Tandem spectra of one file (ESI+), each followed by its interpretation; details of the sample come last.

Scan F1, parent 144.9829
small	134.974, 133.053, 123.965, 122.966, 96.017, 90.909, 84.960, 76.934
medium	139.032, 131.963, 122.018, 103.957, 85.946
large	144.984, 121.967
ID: Likely inorganic or metal-containing ion. tR 4.3 min.

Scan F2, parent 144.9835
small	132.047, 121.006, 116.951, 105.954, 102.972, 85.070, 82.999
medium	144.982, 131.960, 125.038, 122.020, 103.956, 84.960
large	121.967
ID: Likely inorganic or metal-containing ion. This scan alone may not settle the call. tR 4.4 min.

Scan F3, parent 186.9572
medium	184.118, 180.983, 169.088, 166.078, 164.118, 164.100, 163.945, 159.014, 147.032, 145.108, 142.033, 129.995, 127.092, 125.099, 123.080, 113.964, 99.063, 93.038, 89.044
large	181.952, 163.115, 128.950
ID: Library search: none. No formula scored well. tR 4.4 min.

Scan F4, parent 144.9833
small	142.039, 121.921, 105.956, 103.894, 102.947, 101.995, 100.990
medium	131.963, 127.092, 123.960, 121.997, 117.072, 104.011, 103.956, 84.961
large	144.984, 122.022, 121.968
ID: Likely chromium adduct ion: CrC2H7NO3+. tR 4.4 min.

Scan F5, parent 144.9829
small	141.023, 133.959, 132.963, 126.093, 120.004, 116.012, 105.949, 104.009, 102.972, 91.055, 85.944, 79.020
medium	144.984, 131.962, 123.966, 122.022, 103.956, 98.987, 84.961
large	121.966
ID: Likely chromium adduct ion: CrC2H7NO3+. This scan alone may not settle the call. tR 4.4 min.

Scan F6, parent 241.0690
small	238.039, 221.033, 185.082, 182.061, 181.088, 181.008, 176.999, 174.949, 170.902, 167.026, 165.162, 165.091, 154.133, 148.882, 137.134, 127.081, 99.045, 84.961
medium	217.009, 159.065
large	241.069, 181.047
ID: [M+Na]+ of C9H14O6; best candidate, uncertain: triacetin, CC(=O)OCC(COC(C)=O)OC(C)=O. tR 4.4 min.
Chance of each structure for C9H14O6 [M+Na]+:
- 0.56 triacetin, CC(=O)OCC(COC(C)=O)OC(C)=O
- 0.44 none of these
Peaks:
- 99.045 = C5H7O2+
- 159.065 = C7H11O4+
- 181.047 = C7H10NaO4+
- 241.069 = C9H14NaO6+ precursor

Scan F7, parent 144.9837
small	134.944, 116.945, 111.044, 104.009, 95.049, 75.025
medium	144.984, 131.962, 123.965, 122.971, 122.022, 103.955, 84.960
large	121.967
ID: Likely chromium adduct ion: CrC2H7NO3+. This scan alone may not settle the call. tR 4.4 min.

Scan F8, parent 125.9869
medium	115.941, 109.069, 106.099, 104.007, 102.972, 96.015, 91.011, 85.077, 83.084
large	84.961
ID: Likely calcium adduct ion: CaC3H4NO2+. This scan alone may not settle the call. tR 4.4 min.

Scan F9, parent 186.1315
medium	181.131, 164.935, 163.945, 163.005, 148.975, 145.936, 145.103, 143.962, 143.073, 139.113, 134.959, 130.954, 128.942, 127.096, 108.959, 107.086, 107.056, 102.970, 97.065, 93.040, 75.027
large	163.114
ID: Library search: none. No formula scored well. tR 4.5 min.

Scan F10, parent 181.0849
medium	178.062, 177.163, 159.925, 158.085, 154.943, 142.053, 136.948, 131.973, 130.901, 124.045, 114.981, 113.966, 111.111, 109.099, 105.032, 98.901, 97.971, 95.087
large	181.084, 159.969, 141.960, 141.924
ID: The ion is C10H13O3+. This scan alone may not settle the call. Much of the strong signal is not assigned to this ion. tR 4.5 min.

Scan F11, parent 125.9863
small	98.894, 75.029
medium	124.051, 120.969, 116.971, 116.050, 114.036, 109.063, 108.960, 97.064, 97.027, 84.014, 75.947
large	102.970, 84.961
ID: Likely inorganic or metal-containing ion. tR 4.5 min.

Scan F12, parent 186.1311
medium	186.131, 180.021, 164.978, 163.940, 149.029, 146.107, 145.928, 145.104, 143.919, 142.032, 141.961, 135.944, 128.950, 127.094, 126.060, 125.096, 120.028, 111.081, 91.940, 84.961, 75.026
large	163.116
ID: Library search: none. No formula scored well. tR 4.6 min.

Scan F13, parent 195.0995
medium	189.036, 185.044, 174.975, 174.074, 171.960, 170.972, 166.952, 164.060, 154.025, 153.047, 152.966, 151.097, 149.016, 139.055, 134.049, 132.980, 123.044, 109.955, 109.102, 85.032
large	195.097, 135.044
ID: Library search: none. No formula scored well. tR 4.6 min.

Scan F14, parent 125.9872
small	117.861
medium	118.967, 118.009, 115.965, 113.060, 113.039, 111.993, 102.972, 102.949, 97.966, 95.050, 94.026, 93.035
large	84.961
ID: Likely calcium adduct ion: CaC3H4NO2+. tR 4.6 min.

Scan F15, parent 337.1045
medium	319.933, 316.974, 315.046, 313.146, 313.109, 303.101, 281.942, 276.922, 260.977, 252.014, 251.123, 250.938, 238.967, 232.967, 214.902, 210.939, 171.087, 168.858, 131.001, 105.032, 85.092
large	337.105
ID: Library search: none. No formula scored well. tR 4.6 min.

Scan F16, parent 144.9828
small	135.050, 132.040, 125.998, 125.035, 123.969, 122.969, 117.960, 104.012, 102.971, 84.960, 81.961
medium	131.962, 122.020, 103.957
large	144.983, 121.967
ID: Likely inorganic or metal-containing ion. tR 4.6 min.

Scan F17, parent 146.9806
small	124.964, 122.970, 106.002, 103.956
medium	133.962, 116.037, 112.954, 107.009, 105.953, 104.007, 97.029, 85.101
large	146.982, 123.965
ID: Likely inorganic or metal-containing ion. tR 4.6 min.

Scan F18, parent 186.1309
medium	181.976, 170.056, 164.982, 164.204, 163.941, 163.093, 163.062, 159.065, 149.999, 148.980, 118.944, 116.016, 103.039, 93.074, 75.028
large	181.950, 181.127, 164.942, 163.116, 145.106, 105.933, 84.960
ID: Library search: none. No formula scored well. tR 4.6 min.

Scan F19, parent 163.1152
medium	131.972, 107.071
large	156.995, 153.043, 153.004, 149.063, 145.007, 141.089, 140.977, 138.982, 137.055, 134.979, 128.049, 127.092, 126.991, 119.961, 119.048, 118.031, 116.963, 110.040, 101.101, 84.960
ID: Best ion formula, uncertain: C8H19OS+. This scan alone may not settle the call. Much of the strong signal is not assigned to this ion. tR 4.6 min.

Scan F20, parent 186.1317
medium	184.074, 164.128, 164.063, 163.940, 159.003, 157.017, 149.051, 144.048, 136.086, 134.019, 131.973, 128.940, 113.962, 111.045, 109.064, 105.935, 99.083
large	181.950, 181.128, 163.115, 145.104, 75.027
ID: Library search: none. No formula scored well. tR 4.7 min.

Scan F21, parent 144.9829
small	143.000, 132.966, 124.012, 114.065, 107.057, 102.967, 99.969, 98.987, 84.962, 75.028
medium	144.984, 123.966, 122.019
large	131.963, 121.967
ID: Likely chromium adduct ion: CrC2H7NO3+. This scan alone may not settle the call. tR 4.7 min.

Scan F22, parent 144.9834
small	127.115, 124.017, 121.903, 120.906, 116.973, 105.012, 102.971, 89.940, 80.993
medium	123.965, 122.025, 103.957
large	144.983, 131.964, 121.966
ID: Likely inorganic or metal-containing ion. tR 4.7 min.

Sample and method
Mass spectrometer: maXis 4G
Run type: blank
Data set: Nobel twin study blood plasma
